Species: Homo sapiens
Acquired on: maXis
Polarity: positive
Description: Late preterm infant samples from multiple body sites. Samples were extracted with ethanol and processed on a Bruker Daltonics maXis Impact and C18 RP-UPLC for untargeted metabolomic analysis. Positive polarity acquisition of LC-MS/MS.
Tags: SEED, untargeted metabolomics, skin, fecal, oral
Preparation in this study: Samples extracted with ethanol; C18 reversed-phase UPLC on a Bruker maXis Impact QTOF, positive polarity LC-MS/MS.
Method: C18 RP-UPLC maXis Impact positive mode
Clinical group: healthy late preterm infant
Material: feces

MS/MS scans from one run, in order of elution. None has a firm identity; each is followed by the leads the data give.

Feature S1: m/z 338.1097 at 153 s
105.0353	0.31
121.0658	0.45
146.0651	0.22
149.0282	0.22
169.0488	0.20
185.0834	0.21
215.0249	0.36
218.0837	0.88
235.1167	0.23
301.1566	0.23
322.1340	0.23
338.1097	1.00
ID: Best ion formula, uncertain: C18H18NaO5+. What was isolated is the M+1 isotope of that ion.

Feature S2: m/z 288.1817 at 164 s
70.0677	0.03
96.0829	0.03
98.0593	0.02
110.0610	0.03
121.0655	0.03
126.0556	0.15 [C6H8NO2+]
128.0709	0.10 [C6H10NO2+]
142.0880	0.11 [C7H12NO2+]
144.0660	0.46 [C6H10NO3+]
145.0700	0.03
154.0509	0.07 [C7H8NO3+]
160.0971	0.02
172.0611	1.00 [C7H10NO4+]
173.0650	0.11
188.0909	0.02
240.1614	0.08 [C13H22NO3+]
ID: Ion C14H26NO5+, likely [M+H]+ of C14H25NO5; structure open. Confidence 0.84.

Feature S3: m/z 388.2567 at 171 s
87.0436	0.04 [C4H7O2+]
89.0605	1.00 [C4H9O2+ from *CCOCCO]
103.0397	0.05 [C4H7O3+]
105.0331	0.08 [C7H5O+]
109.0648	0.06 [C7H9O+]
121.0660	0.10 [C8H9O+]
123.0824	0.08
131.0716	0.04 [C6H11O3+]
133.0870	0.83 [C6H13O3+ from *CCOCCOCCO]
134.0915	0.07
137.0961	0.17 [C9H13O+]
149.0145	0.07
177.1124	0.19 [C8H17O4+ from *CCOCCOCCOCCO]
191.1462	0.07
205.0921	0.04
215.0551	0.05
327.2095	0.04
371.2278	0.11 [C16H35O9+]
ID: [M+NH4]+ of C16H34O9, probably Octaethylene glycol, OCCOCCOCCOCCOCCOCCOCCOCCO. Class: Organooxygen compounds. Confidence 0.89.
Candidates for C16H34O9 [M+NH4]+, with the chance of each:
  Octaethylene glycol, OCCOCCOCCOCCOCCOCCOCCOCCO: 0.89
  something else: 0.11

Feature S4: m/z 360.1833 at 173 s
86.0978	0.05
105.0340	0.80 [C7H5O+]
121.0653	0.07 [C8H9O+]
163.0761	1.00 [C10H11O2+]
164.0784	0.09
172.0612	0.12 [C7H10NO4+]
177.0092	0.04
189.0919	0.04
215.0231	0.04
ID: Tentatively Di(propylene glycol) dibenzoate, CC(COCC(C)OC(=O)c1ccccc1)OC(=O)c1ccccc1 (C20H22O5, [M+NH4]+). Confidence 0.62.
Candidates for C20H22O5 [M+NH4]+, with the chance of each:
  Di(propylene glycol) dibenzoate, CC(COCC(C)OC(=O)c1ccccc1)OC(=O)c1ccccc1: 0.62
  2-(2-benzoyloxypropoxy)propyl benzoate, CC(COC(=O)c1ccccc1)OCC(C)OC(=O)c1ccccc1: 0.14
  2-(1-benzoyloxypropan-2-yloxy)propyl benzoate, CC(COC(=O)c1ccccc1)OC(C)COC(=O)c1ccccc1: 0.06
  3-(3-benzoyloxypropoxy)propyl benzoate, O=C(OCCCOCCCOC(=O)c1ccccc1)c1ccccc1: 0.04
  something else: 0.14

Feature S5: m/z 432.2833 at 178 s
87.0437	0.04
89.0605	0.75 [C4H9O2+ from *CCOCCO]
90.0650	0.05
105.0345	0.03
130.0646	0.03
133.0865	1.00 [C6H13O3+ from *CCOCCOCCO]
134.0893	0.07
149.0618	0.04
151.0384	0.04
177.1127	0.32 [C8H17O4+ from *CCOCCOCCOCCO]
178.1163	0.09
195.1065	0.03
221.1390	0.07 [C10H21O5+ from *CCOCCOCCOCCOCCO]
239.1477	0.03
303.0929	0.03
371.2264	0.05 [C16H35O9+ from *OCCOCCOCCOCCOCCOCCOCCOCCO]
415.2574	0.19 [C18H39O10+]
416.2628	0.03
ID: [M+NH4]+ of C18H38O10, probably Nonaethylene glycol, OCCOCCOCCOCCOCCOCCOCCOCCOCCO. Confidence 0.86.
Candidates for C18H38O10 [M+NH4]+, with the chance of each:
  Nonaethylene glycol, OCCOCCOCCOCCOCCOCCOCCOCCOCCO: 0.86
  something else: 0.14

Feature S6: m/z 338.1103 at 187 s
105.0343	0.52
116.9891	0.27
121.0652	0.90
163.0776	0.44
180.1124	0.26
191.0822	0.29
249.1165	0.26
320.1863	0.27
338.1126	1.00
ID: Tentatively Diethylene glycol dibenzoate, O=C(OCCOCCOC(=O)c1ccccc1)c1ccccc1 or a related isomer (C18H18O5, [M+Na]+). What was isolated is the M+1 isotope of that ion. Confidence 0.52.

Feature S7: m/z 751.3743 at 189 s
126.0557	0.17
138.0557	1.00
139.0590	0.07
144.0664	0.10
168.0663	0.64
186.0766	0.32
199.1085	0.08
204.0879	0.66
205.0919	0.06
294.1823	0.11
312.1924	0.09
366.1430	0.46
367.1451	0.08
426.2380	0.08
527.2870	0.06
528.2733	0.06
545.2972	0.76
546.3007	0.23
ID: No confident formula. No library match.

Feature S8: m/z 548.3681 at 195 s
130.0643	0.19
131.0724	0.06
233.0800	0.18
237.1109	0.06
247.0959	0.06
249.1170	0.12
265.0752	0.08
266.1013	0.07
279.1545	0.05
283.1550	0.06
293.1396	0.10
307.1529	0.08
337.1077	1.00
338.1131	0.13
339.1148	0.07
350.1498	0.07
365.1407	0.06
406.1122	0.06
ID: Best ion formula, uncertain: C24H54NO12+. This scan alone may not settle the call. Some main peaks are unassigned, so the spectrum may be mixed.

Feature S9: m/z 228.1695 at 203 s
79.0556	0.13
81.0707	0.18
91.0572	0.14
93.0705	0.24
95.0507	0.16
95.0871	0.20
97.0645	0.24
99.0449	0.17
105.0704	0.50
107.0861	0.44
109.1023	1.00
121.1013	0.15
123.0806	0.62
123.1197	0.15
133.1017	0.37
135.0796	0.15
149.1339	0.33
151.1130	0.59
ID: Ion C13H23O3+, likely [M+H]+ of C13H22O3; structure open. What was isolated is the M+1 isotope of that ion. Confidence 0.74.

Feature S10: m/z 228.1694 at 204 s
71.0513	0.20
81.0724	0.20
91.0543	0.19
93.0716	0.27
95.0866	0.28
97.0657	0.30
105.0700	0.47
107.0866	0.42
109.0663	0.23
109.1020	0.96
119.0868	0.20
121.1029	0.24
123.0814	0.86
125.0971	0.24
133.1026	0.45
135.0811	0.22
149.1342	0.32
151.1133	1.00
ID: Ion C13H23O3+, likely [M+H]+ of C13H22O3; structure open. What was isolated is the M+1 isotope of that ion. Confidence 0.74.

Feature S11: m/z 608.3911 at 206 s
89.0605	0.08 [C4H9O2+]
103.0400	0.03
133.0871	0.18 [C6H13O3+]
177.1140	0.06 [C8H17O4+]
249.1643	0.03
265.1388	0.02
267.1581	1.00 [C15H23O4+]
268.1628	0.13
277.1577	0.04 [C20H21O+]
285.1356	0.02
291.1234	0.06 [C16H19O5+]
293.1377	0.08 [C16H21O5+]
295.1525	0.05 [C16H23O5+]
337.1076	0.06
365.1388	0.16
365.1959	0.03
366.1456	0.03
367.2131	0.04
ID: Tentatively HO-PEG13-OH, OCCOCCOCCOCCOCCOCCOCCOCCOCCOCCOCCOCCOCCO (C26H54O14, [M+NH4]+). Confidence 0.68.
Candidates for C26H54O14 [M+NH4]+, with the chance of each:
  HO-PEG13-OH, OCCOCCOCCOCCOCCOCCOCCOCCOCCOCCOCCOCCOCCO: 0.68
  something else: 0.32

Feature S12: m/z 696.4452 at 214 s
87.0445	0.12 [C4H7O2+]
89.0613	0.58 [C4H9O2+]
131.0706	0.08 [C6H11O3+]
133.0869	1.00 [C6H13O3+]
134.0909	0.08
175.0984	0.06 [C8H15O4+]
177.1139	0.61 [C8H17O4+]
221.1391	0.08 [C10H21O5+]
321.1630	0.08 [C25H21+]
323.1523	0.06
395.2090	0.06
445.1868	0.08
549.1728	0.08
679.4171	0.36 [C30H63O16+]
680.4182	0.08
685.1686	0.08
694.3296	0.06
696.4431	0.21 [C30H66NO16+ precursor]
ID: [M+NH4]+ of C30H62O16; probably HO-PEG15-OH, OCCOCCOCCOCCOCCOCCOCCOCCOCCOCCOCCOCCOCCOCCOCCO or a near isomer. Confidence 0.75.
Candidates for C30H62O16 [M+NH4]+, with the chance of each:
  HO-PEG15-OH, OCCOCCOCCOCCOCCOCCOCCOCCOCCOCCOCCOCCOCCOCCOCCO: 0.41
  something else: 0.59

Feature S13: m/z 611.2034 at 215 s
71.0508	0.02
85.0301	0.07 [C4H5O2+]
129.0562	0.05 [C6H9O3+]
153.0196	0.12 [C7H5O4+]
171.0306	0.03
177.0559	0.07 [C10H9O3+]
179.0352	0.03
195.0305	0.06 [C9H7O5+]
219.0291	0.02
263.0579	0.06 [C13H11O6+]
267.1595	0.02
301.0737	0.08
303.0890	1.00 [C16H15O6+]
304.0926	0.18
337.1068	0.03
345.1021	0.02
369.1021	0.02
413.1257	0.03
ID: Tentatively Hesperidin, COc1ccc(C2CC(=O)c3c(O)cc(OC4OC(COC5OC(C)C(O)C(O)C5O)C(O)C(O)C4O)cc3O2)cc1O or a related isomer (C28H34O15, [M+H]+). Confidence 0.52.
Candidates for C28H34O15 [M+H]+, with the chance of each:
  Hesperidin, COc1ccc(C2CC(=O)c3c(O)cc(OC4OC(COC5OC(C)C(O)C(O)C5O)C(O)C(O)C4O)cc3O2)cc1O: 0.52
  Neohesperidin, COc1ccc(C2CC(=O)c3c(O)cc(OC4OC(CO)C(O)C(O)C4OC4OC(C)C(O)C(O)C4O)cc3O2)cc1O: 0.15
  something else: 0.33

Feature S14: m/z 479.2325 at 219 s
83.0495	0.07 [C5H7O+]
107.0504	1.00 [C7H7O+]
108.0533	0.11
116.1088	0.06
121.0665	0.07 [C8H9O+]
133.0660	0.37 [C9H9O+]
145.0662	0.06 [C10H9O+]
147.0815	0.15 [C10H11O+]
149.0615	0.11 [C9H9O2+]
158.1179	0.07
161.0967	0.11 [C11H13O+]
187.1128	0.24 [C13H15O+]
188.1184	0.07
267.1604	0.10 [C15H23O4+]
279.1411	0.11 [C12H23O7+]
281.1546	0.21 [C19H21O2+]
297.1586	0.09
299.1659	0.06 [C19H23O3+]
ID: Ion C25H35O9+, likely [M+H]+ of C25H34O9; structure open. Confidence 0.97.
Candidates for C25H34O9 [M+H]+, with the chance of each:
  OCC1OC(OC(CCc2ccc(O)cc2)CC(O)CCc2ccc(O)cc2)C(O)C(O)C1O: 0.23
  something else: 0.77

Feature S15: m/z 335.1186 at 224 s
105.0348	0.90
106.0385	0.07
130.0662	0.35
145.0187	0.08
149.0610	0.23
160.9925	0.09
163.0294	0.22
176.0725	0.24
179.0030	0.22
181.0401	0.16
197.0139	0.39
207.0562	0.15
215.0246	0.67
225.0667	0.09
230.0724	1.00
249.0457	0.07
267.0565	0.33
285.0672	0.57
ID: Precursor loses C5H8 to 267.0565. Tentative formulas, best first: C15H19N4O3S+ 0.40. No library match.

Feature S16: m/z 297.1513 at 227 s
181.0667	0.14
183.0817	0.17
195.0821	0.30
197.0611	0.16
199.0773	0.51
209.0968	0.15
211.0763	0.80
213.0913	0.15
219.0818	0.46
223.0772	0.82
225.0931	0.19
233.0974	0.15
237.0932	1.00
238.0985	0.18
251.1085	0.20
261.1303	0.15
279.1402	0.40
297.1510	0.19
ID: Likely metal adduct ion. Confidence 0.77.

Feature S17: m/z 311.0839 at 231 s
92.0508	0.19 [C6H6N+ from *c1ccc(N)cc1]
108.0455	0.34 [C6H6NO+]
110.0609	0.03
125.0594	0.03
127.0511	0.03
141.0545	0.04
149.0610	0.03
154.0625	0.11
155.0700	0.08 [C8H11O3+]
156.0127	0.42 [C6H6NO2S+ from *S(=O)(=O)c1ccc(N)cc1]
156.0782	1.00
157.0158	0.03
157.0811	0.07
173.0596	0.06
218.0249	0.08 [C6H8N3O4S+ from *S(=O)(=O)Nc1cc(OC)nc(OC)n1]
230.0815	0.04
245.1051	0.11 [C12H13N4O2+]
311.0837	0.20 [C12H15N4O4S+ precursor]
ID: [M+H]+ of C12H14N4O4S, probably Sulfadimethoxine, COc1cc(NS(=O)(=O)c2ccc(N)cc2)nc(OC)n1. Class: Benzene and substituted derivatives. Confidence 0.79.
Candidates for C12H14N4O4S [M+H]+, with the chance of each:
  Sulfadimethoxine, COc1cc(NS(=O)(=O)c2ccc(N)cc2)nc(OC)n1: 0.79
  sulphamoprine, COc1cc(OC)nc(NS(=O)(=O)c2ccc(N)cc2)n1: 0.09
  Sulfadoxine, COc1ncnc(NS(=O)(=O)c2ccc(N)cc2)c1OC: 0.05
  something else: 0.07

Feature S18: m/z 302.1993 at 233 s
86.0251	0.32 [C3H4NO2+]
96.0823	0.11 [C6H10N+]
99.0822	0.03
104.0352	0.06 [C3H6NO3+]
112.1137	0.13 [C7H14N+]
123.0473	0.03
124.0761	0.06 [C7H10NO+]
132.0305	1.00 [C4H6NO4+]
133.0350	0.04
142.0878	0.40 [C7H12NO2+]
158.1184	0.07 [C8H16NO2+]
160.0996	0.08
188.0944	0.07
256.1941	0.16
ID: Best ion formula, uncertain: C15H28NO5+. Confidence 0.60.

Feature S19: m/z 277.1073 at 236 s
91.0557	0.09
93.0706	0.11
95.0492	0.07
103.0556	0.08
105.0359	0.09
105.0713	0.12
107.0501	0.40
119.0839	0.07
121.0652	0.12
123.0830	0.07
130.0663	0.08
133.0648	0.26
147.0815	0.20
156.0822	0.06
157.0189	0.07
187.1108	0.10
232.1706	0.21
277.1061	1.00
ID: By mass alone: 93.0706 C7H9+. No confident formula. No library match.

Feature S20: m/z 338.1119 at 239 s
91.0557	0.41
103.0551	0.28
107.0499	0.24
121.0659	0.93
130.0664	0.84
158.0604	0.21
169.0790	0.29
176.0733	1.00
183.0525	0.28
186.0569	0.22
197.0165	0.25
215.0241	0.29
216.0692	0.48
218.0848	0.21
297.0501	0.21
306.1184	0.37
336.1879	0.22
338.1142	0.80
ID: No confident formula. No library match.

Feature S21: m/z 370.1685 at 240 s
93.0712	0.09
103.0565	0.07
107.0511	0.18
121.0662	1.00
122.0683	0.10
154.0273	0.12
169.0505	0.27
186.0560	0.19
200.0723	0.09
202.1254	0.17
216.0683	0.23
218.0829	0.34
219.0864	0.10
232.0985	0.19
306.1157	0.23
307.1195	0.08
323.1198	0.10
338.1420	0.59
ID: Precursor loses CH4O to 338.1420. By mass alone: 93.0712 C7H9+. No confident formula. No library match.

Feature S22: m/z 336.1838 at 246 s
103.0549	0.05 [C8H7+]
105.0361	0.03
107.0499	0.05 [C7H7O+]
119.0747	0.02
120.0804	0.03
130.0664	1.00 [C9H8N+]
131.0519	0.06
131.0694	0.07
146.0985	0.14
149.0619	0.04
158.0616	0.02
176.0723	0.77 [C10H10NO2+]
177.0757	0.08
192.1041	0.08 [C11H14NO2+]
215.0238	0.04
222.0783	0.06 [C11H12NO4+]
290.1776	0.04
ID: Ion C18H26NO5+, likely [M+H]+ of C18H25NO5; structure open. This scan alone may not settle the call. Confidence 0.70.

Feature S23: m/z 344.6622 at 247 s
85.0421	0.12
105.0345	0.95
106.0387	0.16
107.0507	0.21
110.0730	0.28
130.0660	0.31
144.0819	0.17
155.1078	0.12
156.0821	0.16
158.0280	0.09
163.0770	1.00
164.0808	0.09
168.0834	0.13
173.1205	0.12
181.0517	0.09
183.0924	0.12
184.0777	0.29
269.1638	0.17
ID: By mass alone: 130.0660 C9H8N+. Commonly read as 130.0660 (indole methylene), though other structures fit. No confident formula. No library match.

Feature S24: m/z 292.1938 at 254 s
95.0532	0.06
101.0594	0.06 [C5H9O2+]
103.0567	0.07
105.0709	1.00 [C8H9+]
106.0745	0.06
107.0877	0.06
109.1026	0.08 [C8H13+]
119.0841	0.06 [C9H11+]
121.0677	0.18
132.0826	0.53 [C9H10N+]
133.0862	0.06
148.1128	0.07 [C10H14N+]
178.0881	0.14 [C10H12NO2+]
203.1010	0.06
215.0268	0.16
221.1078	0.10
247.0870	0.13
290.2133	0.08
ID: Ion C17H26NO3+, likely [M+H]+ of C17H25NO3; structure open. Confidence 0.75.

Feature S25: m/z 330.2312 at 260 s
105.0346	0.24 [C7H5O+]
125.0602	0.07 [C7H9O2+]
127.1124	0.04
149.0609	1.00 [C9H9O2+]
149.0966	0.02
150.0634	0.07
155.1069	0.03
163.1117	0.03
181.1246	0.04
191.1086	0.06
209.1185	0.24
210.1226	0.02
277.1874	0.02
295.1906	0.03
ID: Ion C17H32NO5+, likely [M+NH4]+ of C17H28O5; structure open. This scan alone may not settle the call. Confidence 0.73.
